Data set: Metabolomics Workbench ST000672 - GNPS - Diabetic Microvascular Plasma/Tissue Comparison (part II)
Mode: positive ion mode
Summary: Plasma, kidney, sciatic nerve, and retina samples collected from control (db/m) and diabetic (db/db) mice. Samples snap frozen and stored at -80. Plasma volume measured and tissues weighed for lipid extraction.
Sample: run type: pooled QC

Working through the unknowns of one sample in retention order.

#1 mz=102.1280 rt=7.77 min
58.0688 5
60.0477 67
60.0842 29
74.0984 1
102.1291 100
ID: Ion formula probably C6H16N+. May be an in-source fragment.

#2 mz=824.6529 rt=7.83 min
184.0725 44 C5H15NO4P+
198.0885 13 C6H17NO4P+
630.6266 4
652.5945 9
683.5939 100
750.5810 4
765.5504 3
766.5715 4 C44H81NO7P+
766.6157 3
776.5898 15
813.6838 40
814.6738 5
814.7012 4
ID: Ion C48H91NO7P+, likely [M+H]+ of C48H90NO7P; structure open.

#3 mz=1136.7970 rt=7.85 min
264.2679 9 C18H34N+
614.6232 9
632.6332 72 C42H82NO2+
650.6423 16 C42H84NO3+
794.6887 7 C48H92NO7+
812.6979 3
956.7386 20 C54H102NO12+
974.7444 9
1118.7920 84 C60H112NO17+
1136.8011 100 C60H114NO18+ precursor
ID: Ion C60H114NO18+, likely [M+H]+ of C60H113NO18; structure open. Likely class: Sphingolipids.
Ranked candidates for C60H113NO18 [M+H]+: CCCCCCCCCCCCCC=CC(O)C(COC1OC(COC2OC(CO)C(OC3OC(CO)C(O)C(O)C3O)C(O)C2O)C(O)C(O)C1O)NC(=O)CCCCCCCCCCCCCCCCCCCCCCC, p=23% | CCCCCCCCCCCCCC=CC(O)C(COC1OC(CO)C(O)C(OC2OC(CO)C(O)C(O)C2O)C1OC1OC(CO)C(O)C(O)C1O)NC(=O)CCCCCCCCCCCCCCCCCCCCCCC, p=12% | CCCCCCCCCCCCCC=CC(O)C(COC1OC(CO)C(OC2OC(CO)C(OC3OC(CO)C(O)C(O)C3O)C(O)C2O)C(O)C1O)NC(=O)CCCCCCCCCCCCCCCCCCCCCCC, p=12% | iGb3Cer d18:1/24:0, CCCCCCCCCCCCCC=CC(O)C(COC1OC(CO)C(OC2OC(CO)C(O)C(OC3OC(CO)C(O)C(O)C3O)C2O)C(O)C1O)NC(=O)CCCCCCCCCCCCCCCCCCCCCCC, p=5% | none of these, p=48%

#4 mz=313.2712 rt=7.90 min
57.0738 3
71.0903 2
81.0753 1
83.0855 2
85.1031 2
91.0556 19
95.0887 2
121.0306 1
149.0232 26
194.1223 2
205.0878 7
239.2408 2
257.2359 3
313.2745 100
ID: The ion is C19H37O3+. May be an in-source fragment.

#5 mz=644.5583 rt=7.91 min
171.1172 4 C13H15+
211.1487 4 C16H19+
213.1641 5 C16H21+
223.1492 4
227.1799 7 C17H23+
269.2267 7 C20H29+
293.2279 27 C22H29+
311.2379 46 C22H31O+
329.2480 8 C22H33O2+
385.2753 47
387.2906 5 C25H39O3+
609.5241 55 C41H69O3+
627.5347 100 C41H71O4+
644.5609 61 C41H74NO4+ precursor
ID: Ion formula probably C41H74NO4+.

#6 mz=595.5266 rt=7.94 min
239.2382 2
252.2661 5
253.2698 5
264.2683 30
265.2706 29
282.2755 4
283.2861 6
313.2748 45 C19H37O3+
339.2885 37 C21H39O3+
547.5706 5
559.5616 12
577.5214 90 C37H69O4+
577.5695 100
595.5255 37 C37H71O5+ precursor
ID: The ion is C37H71O5+. Likely class: Glycerolipids.

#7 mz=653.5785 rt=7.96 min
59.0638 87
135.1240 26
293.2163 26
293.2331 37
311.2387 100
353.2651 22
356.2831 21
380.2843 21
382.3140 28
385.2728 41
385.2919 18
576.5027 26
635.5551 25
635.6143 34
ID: Ion formula probably C39H77N2O5+. This ion alone may not settle the call.

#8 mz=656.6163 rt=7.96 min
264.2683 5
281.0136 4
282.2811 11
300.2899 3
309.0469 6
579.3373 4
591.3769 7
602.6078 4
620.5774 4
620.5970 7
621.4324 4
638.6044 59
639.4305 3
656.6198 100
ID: The ion is C40H82NO5+.

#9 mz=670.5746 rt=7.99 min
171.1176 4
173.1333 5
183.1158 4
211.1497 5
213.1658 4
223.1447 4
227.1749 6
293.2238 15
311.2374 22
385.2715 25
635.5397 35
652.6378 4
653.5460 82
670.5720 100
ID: Losses from the precursor: H2O + NH3 to 635.5397. By mass alone: 173.1333 C13H17+. Tentative formulas, best first: C38H76N3O6+, score 0.17.

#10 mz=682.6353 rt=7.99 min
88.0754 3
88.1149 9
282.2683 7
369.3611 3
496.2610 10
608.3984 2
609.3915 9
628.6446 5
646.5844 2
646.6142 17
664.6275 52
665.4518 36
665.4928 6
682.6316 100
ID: Tentatively the lipid Cer 42:1;O4 (C42H83NO5, [M+H]+).

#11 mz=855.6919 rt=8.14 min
672.6234 11
796.6160 18 C44H88NNaO7P+
855.6886 100 C47H97N2NaO7P+ precursor
ID: Likely the lipid SM 42:0;O3 (C47H97N2O7P, [M+Na]+).

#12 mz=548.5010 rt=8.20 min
107.0502 23 C7H7O+
121.0676 3
149.0603 40 C9H9O2+
163.1117 6 C11H15O+
167.0711 23 C9H11O3+
205.1255 5
219.1744 5 C15H23O+
419.3516 100 C27H47O3+
475.4151 94 C31H55O3+
531.4789 10 C35H63O3+
548.5024 83 C35H66NO3+ precursor
ID: Likely Irganox 1076, CCCCCCCCCCCCCCCCCCOC(=O)CCc1cc(C(C)(C)C)c(O)c(C(C)(C)C)c1 or a close isomer (C35H62O3, [M+NH4]+). Likely class: Fatty Acyls.
Ranked candidates for C35H62O3 [M+NH4]+: Irganox 1076, CCCCCCCCCCCCCCCCCCOC(=O)CCc1cc(C(C)(C)C)c(O)c(C(C)(C)C)c1, p=39% | octadecyl 3-(2,3-ditert-butyl-4-hydroxyphenyl)propanoate, CCCCCCCCCCCCCCCCCCOC(=O)CCc1ccc(O)c(C(C)(C)C)c1C(C)(C)C, p=3% | none of these, p=58%

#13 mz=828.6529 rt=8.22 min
184.0731 100 C5H15NO4P+
185.0757 12
197.0808 54 C10H13O4+
198.0882 13 C6H17NO4P+
264.2682 13 C18H34N+
618.6196 5 C41H80NO2+
630.6165 26 C42H80NO2+
645.4810 18
648.6313 28 C42H82NO3+
769.4762 26
793.6148 34 C47H86O7P+
810.6734 99
811.6207 24 C47H88O8P+
823.6559 5
ID: Ion formula probably C47H91NO8P+.

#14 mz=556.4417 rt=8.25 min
89.0576 1
133.0863 8 C6H13O3+
177.1125 7 C8H17O4+
314.2832 1
371.2279 25 C16H35O9+
538.5235 12
550.6138 7
550.6320 18
556.4429 100 C28H62NO9+ precursor
ID: Ion C28H62NO9+, likely [M+NH4]+ of C28H58O9; structure open. Likely class: Organooxygen compounds.
Ranked candidates for C28H58O9 [M+NH4]+: Octaethylene glycol monododecyl ether, CCCCCCCCCCCCOCCOCCOCCOCCOCCOCCOCCOCCO, p=50% | CCCCCCOCCOCCOCCOCCOCCOCCOCCOCCOCCCCCC, p=5% | none of these, p=45%

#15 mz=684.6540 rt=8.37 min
264.2681 4 C18H34N+
282.2794 9 C18H36NO+
300.2885 2 C18H38NO2+
630.6268 3
648.6263 15 C42H82NO3+
666.6374 61 C42H84NO4+
684.6484 100 C42H86NO5+ precursor
ID: Tentatively the lipid Cer 42:0;O4 (C42H85NO5, [M+H]+).

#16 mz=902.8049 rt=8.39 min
184.0733 13 C5H15NO4P+
815.6975 100 C47H96N2O6P+
902.7975 7 C52H109N3O6P+ precursor
ID: Ion formula probably C52H109N3O6P+. A better scan would help confirm this.

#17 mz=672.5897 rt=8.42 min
131.0857 3
171.1168 3
211.1488 3
215.1791 3
223.1503 3
227.1798 5 C17H23+
269.2279 5 C20H29+
293.2264 19 C22H29+
311.2372 33 C22H31O+
329.2452 4
385.2749 31
387.2900 5 C25H39O3+
637.5542 40 C43H73O3+
655.5645 100 C43H75O4+
ID: Ion formula probably C43H78NO4+.

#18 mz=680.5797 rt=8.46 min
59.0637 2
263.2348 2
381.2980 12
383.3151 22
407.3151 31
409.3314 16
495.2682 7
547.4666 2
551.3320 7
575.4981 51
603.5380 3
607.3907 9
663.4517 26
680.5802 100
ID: The ion is C41H78NO6+.

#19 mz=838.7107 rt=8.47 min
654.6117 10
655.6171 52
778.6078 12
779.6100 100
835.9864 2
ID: Ion formula probably C50H96NO8+. A better scan would help confirm this.

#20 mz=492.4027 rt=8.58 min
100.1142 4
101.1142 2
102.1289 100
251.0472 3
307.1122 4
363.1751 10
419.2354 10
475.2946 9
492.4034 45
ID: By mass alone: 102.1289 C6H16N+. Tentative formulas, best first: C30H54NO4+, score 0.14.

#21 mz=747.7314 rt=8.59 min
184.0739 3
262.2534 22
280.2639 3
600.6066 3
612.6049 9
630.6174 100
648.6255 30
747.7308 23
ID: Tentative formulas, best first: C48H95N2O3+, score 0.74. Top candidate: [M+H]+ of C48H94N2O3. Assuming C48H95N2O3+: main product ions: 648.6255 C42H82NO3+, 630.6174 C42H80NO2+, 262.2534 C18H32N+.

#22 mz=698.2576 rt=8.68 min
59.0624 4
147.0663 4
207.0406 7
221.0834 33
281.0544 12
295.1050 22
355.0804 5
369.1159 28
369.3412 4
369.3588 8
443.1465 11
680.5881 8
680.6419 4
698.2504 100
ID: Likely siloxane background ion.

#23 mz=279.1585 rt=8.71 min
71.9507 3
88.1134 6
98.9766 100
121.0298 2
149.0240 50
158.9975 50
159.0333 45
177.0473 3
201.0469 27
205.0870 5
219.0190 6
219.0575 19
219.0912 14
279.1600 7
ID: Reads as calcium adduct ion (CaC10H27N2O4+).

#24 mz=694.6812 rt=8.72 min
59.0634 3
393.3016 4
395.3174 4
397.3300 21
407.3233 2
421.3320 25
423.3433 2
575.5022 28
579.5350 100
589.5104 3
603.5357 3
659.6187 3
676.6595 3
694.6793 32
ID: Likely inorganic or metal-containing ion. A better scan would help confirm this.

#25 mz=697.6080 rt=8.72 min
59.0628 12
293.2013 2 C20H25N2+
369.3492 6 C22H45N2O2+
370.3587 11 C27H46+•
465.3882 4 C24H53N2O6+
578.5264 4
580.5413 4
582.5460 13 C36H72NO4+
634.6624 6
680.4482 4
680.5955 4
680.6246 2
680.6369 4
697.6082 100 C41H81N2O6+ precursor
ID: Ion formula probably C41H81N2O6+. This ion alone may not settle the call.

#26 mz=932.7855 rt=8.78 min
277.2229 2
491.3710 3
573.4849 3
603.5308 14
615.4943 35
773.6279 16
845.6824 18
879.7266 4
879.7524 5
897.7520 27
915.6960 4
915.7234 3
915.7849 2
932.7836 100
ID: Losses from the precursor: H2O + NH3 to 897.7520. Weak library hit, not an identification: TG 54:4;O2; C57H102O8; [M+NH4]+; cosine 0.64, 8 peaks.

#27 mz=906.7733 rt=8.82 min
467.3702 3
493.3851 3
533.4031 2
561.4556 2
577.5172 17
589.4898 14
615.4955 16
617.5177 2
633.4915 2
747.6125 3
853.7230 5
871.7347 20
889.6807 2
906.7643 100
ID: Losses from the precursor: H2O + NH3 to 871.7347. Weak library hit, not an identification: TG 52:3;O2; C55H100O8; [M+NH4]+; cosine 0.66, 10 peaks.

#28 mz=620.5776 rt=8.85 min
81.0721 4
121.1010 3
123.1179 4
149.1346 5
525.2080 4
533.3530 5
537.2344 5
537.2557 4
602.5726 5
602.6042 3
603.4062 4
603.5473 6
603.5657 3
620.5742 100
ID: By mass alone: 123.1179 C9H15+, 121.1010 C9H13+.

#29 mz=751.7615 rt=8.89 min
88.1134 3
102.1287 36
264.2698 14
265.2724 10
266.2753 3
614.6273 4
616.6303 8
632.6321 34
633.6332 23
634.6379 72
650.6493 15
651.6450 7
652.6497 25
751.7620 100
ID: By mass alone: 102.1287 C6H16N+. Tentative formulas, best first: C48H99N2O3+, score 0.18.
